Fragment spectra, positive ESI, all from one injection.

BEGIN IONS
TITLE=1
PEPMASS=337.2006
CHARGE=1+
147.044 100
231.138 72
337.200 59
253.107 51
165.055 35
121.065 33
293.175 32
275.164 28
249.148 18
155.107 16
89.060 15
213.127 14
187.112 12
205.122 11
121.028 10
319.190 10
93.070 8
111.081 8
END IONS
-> Assigned ions: 293.175 C17H25O4+, 253.107 C13H17O5+, 231.138 C15H19O2+, 165.055 C9H9O3+, 147.044 C9H7O2+, 121.065 C8H9O+. Ion formula probably C19H29O5+. Eluted at 7.4 min.

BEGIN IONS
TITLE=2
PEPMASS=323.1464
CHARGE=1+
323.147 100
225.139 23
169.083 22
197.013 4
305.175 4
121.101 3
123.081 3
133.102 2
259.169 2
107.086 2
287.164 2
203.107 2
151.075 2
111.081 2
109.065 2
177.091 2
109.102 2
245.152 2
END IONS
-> Ion formula probably C15H24NaO6+. Eluted at 7.6 min.

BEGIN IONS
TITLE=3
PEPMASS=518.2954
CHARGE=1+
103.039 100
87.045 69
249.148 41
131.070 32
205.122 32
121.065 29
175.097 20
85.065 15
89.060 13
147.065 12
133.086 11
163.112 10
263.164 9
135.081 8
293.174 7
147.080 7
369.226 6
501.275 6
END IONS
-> Ion formula probably C25H44NO10+. Eluted at 7.7 min.

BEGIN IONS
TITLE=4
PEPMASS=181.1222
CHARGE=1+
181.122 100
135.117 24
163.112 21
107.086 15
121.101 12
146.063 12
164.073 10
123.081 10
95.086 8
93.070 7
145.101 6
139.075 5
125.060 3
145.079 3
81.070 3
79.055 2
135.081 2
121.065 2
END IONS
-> Mass differences fit H2O to 163.112, 2 H2O to 145.101, CH2O2 to 135.117, C2H4O2 to 121.101. [M+H]+ of C11H16O2, probably Dihydroactinidiolide, CC1(C)CCCC2(C)OC(=O)C=C12. Class: Benzofurans. Eluted at 7.7 min.
Possible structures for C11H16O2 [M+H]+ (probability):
- 0.81 Dihydroactinidiolide, CC1(C)CCCC2(C)OC(=O)C=C12
- 0.19 none of these

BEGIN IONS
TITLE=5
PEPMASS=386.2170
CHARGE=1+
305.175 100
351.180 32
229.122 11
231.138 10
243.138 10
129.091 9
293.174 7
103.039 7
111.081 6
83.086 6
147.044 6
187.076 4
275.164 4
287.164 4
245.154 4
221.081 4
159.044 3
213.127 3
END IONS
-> Mass differences fit H2O + NH3 to 351.180. Peaks explained: 351.180 C19H27O6+, 305.175 C18H25O4+, 243.138 C16H19O2+, 129.091 C7H13O2+. Ion formula probably C19H32NO7+. Eluted at 7.6 min.

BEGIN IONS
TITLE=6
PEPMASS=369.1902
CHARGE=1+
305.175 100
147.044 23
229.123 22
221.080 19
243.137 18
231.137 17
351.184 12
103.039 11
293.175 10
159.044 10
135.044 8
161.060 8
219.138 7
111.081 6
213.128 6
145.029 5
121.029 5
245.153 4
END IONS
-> Mass differences fit CH2O2 + H2O to 305.175. Ion formula probably C19H29O7+. Eluted at 7.6 min.

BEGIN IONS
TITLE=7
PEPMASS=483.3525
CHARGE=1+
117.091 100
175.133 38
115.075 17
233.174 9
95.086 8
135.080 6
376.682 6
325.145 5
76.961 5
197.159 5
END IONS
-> Tentatively PPG (8), CC(O)COC(C)COC(C)COC(C)COC(C)COC(C)COC(C)COC(C)CO (C24H50O9, [M+H]+). Class: Organooxygen compounds. Eluted at 7.7 min.
Possible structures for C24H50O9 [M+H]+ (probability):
- 0.61 PPG (8), CC(O)COC(C)COC(C)COC(C)COC(C)COC(C)COC(C)COC(C)CO
- 0.06 CC(O)COC(C)COC(C)COC(C)COCC(C)OCC(C)OCC(C)OCC(C)O
- 0.06 OCCCOCCCOCCCOCCCOCCCOCCCOCCCOCCCO
- 0.27 none of these

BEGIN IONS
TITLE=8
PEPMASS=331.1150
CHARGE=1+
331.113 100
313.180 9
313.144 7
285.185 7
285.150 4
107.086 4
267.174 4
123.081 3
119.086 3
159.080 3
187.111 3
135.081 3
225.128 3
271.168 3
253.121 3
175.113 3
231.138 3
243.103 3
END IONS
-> By mass alone: 135.081 C9H11O+, 123.081 C8H11O+, 119.086 C9H11+, 107.086 C8H11+. Eluted at 7.8 min.

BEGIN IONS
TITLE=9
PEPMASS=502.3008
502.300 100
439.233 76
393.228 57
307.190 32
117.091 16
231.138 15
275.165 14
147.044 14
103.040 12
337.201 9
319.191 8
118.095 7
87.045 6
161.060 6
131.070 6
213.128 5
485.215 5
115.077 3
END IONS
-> Ion formula probably C25H44NO9+. This ion alone may not settle the call. Eluted at 7.8 min.

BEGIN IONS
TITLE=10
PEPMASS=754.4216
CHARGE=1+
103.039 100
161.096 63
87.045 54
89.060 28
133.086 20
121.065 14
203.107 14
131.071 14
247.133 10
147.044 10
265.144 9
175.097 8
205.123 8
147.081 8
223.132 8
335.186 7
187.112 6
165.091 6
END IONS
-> By mass alone: 165.091 C10H13O2+, 131.071 C6H11O3+, 121.065 C8H9O+, 103.039 C4H7O3+, 89.060 C4H9O2+, 87.045 C4H7O2+. Ranked ion formulas (unconfirmed): C35H64NO16+ 0.69. If right, neutral C35H60O16, [M+NH4]+. Eluted at 7.4 min.

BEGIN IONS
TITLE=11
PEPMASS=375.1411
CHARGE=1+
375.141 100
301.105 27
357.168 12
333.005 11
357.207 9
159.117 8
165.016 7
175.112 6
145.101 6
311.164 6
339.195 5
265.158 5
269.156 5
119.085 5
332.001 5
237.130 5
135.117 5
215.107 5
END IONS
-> Main product ions: 301.105 C15H18NaO5+, 175.112 C12H15O+, 165.016 C6H6NaO4+, 159.117 C12H15+. Ion C18H24NaO7+, likely [M+Na]+ of C18H24O7; structure open. Eluted at 7.7 min.

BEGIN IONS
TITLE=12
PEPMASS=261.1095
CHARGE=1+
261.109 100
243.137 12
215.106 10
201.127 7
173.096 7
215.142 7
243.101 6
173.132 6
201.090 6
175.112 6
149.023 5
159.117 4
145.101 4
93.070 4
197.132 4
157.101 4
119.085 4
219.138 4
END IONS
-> Mass differences fit H2O to 243.101. Ion C13H18NaO4+, likely [M+Na]+ of C13H18O4; structure open. A better scan would help confirm this. Eluted at 7.6 min.

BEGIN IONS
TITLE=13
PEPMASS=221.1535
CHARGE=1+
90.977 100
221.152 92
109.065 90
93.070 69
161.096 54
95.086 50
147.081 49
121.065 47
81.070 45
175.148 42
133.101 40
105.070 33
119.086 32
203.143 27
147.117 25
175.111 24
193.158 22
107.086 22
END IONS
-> Mass differences fit H2O to 203.143, CO to 193.158, CH2O2 to 175.148, C2H6O to 175.111. By mass alone: 161.096 C11H13O+, 133.101 C10H13+, 121.065 C8H9O+, 109.065 C7H9O+, 105.070 C8H9+, 95.086 C7H11+, 93.070 C7H9+, 81.070 C6H9+. Eluted at 7.8 min.

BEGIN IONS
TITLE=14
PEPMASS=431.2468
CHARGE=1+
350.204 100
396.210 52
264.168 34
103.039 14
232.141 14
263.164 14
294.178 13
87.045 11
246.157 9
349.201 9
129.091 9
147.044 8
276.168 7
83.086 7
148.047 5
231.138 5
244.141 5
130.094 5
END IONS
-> Mass differences fit H2O + NH3 to 396.210. Ion formula probably C21H36NO8+. What was isolated is the M+1 isotope of that ion. Eluted at 7.7 min.

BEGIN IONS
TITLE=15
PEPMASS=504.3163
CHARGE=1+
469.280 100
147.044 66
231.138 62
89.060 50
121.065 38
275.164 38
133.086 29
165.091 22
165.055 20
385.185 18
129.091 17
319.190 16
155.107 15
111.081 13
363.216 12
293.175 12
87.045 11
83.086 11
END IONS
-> Mass differences fit H2O + NH3 to 469.280. Ion C25H46NO9+, likely [M+NH4]+ of C25H42O9; structure open. Eluted at 7.8 min.

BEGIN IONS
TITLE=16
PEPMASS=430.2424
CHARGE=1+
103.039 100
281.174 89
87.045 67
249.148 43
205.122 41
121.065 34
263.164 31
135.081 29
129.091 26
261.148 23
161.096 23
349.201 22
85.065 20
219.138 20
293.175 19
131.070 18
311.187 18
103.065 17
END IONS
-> By mass alone: 135.081 C9H11O+, 131.070 C6H11O3+, 129.091 C7H13O2+, 121.065 C8H9O+, 103.039 C4H7O3+, 87.045 C4H7O2+. Eluted at 7.5 min.

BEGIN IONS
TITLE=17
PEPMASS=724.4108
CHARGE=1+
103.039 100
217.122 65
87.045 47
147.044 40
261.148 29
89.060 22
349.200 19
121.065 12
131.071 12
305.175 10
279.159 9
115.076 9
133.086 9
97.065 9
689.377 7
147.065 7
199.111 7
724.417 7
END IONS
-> By mass alone: 133.086 C6H13O3+, 131.071 C6H11O3+, 121.065 C8H9O+, 115.076 C6H11O2+, 103.039 C4H7O3+, 97.065 C6H9O+, 89.060 C4H9O2+, 87.045 C4H7O2+. Ranked ion formulas (unconfirmed): C47H54N3O4+ 0.13. Eluted at 7.8 min.

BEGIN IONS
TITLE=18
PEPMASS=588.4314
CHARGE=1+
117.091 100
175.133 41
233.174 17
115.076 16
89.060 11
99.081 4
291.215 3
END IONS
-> Ion C28H62NO11+, likely [M+NH4]+ of C28H58O11; structure open. A better scan would help confirm this. Eluted at 7.8 min.

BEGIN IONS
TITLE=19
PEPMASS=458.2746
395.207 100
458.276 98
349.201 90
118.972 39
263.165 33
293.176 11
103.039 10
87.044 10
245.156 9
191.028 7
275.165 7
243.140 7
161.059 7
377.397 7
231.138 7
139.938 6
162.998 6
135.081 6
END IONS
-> By mass alone: 135.081 C9H11O+, 103.039 C4H7O3+, 87.044 C4H7O2+. Eluted at 7.7 min.

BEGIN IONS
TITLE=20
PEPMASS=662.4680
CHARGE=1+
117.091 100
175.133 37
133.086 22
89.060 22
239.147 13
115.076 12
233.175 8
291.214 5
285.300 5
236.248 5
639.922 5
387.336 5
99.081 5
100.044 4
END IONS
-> Assigned ions: 233.175 C12H25O4+, 175.133 C9H19O3+, 133.086 C6H13O3+, 117.091 C6H13O2+, 115.076 C6H11O2+, 89.060 C4H9O2+. Ion C31H68NO13+, likely [M+NH4]+ of C31H64O13; structure open. Eluted at 7.4 min.

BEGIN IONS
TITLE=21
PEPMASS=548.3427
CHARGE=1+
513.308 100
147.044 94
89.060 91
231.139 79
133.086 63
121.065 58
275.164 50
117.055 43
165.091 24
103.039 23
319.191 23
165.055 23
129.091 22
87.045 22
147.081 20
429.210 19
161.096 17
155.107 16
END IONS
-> Ion C27H50NO10+, likely [M+NH4]+ of C27H46O10; structure open. Eluted at 7.8 min.

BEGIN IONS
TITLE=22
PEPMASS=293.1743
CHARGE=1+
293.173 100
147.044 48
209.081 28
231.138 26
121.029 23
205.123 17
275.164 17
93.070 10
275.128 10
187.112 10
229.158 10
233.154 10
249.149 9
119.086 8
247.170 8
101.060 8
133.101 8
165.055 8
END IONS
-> Mass differences fit H2O to 275.164, CH2O2 to 247.170, C2H4O2 to 233.154, CH2O2 + H2O to 229.158. By mass alone: 133.101 C10H13+, 119.086 C9H11+, 101.060 C5H9O2+, 93.070 C7H9+. Eluted at 7.4 min.

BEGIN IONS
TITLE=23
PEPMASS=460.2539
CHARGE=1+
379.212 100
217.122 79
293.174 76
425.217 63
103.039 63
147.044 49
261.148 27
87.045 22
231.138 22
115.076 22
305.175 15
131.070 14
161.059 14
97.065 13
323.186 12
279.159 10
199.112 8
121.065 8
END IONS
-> Mass differences fit H2O + NH3 to 425.217. Main product ions: 379.212 C21H31O6+, 293.174 C17H25O4+, 217.122 C14H17O2+. Ion C22H38NO9+, likely [M+NH4]+ of C22H34O9; structure open. Class: Benzene and substituted derivatives. Eluted at 7.4 min.

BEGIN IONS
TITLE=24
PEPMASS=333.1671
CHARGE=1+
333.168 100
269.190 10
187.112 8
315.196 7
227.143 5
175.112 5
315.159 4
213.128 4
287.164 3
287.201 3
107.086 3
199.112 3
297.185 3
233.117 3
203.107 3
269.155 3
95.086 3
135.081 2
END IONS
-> By mass alone: 135.081 C9H11O+, 107.086 C8H11+, 95.086 C7H11+. Eluted at 7.4 min.

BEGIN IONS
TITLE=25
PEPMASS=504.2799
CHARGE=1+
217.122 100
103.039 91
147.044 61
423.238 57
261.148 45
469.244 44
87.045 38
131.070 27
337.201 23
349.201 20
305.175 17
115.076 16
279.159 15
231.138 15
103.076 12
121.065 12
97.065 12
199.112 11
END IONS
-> Mass differences fit H2O + NH3 to 469.244. Assigned ions: 469.244 C24H37O9+, 423.238 C23H35O7+, 261.148 C16H21O3+, 217.122 C14H17O2+, 147.044 C9H7O2+, 103.039 C4H7O3+. Ion C24H42NO10+, likely [M+NH4]+ of C24H38O10; structure open. Eluted at 7.5 min.

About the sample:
Source given for the study: environmental samples
MS platform: Q Exactive
Preparation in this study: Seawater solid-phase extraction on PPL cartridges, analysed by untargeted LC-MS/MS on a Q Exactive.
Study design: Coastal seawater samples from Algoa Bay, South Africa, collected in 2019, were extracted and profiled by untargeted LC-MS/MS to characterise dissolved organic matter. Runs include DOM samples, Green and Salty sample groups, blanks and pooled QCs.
Extract: PPL solid-phase extraction
Material: coastal sea water DOM
Study: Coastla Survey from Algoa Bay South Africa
Keywords: DOM, South Africa, Algoa Bay, Environmental Metabolomics, NTS
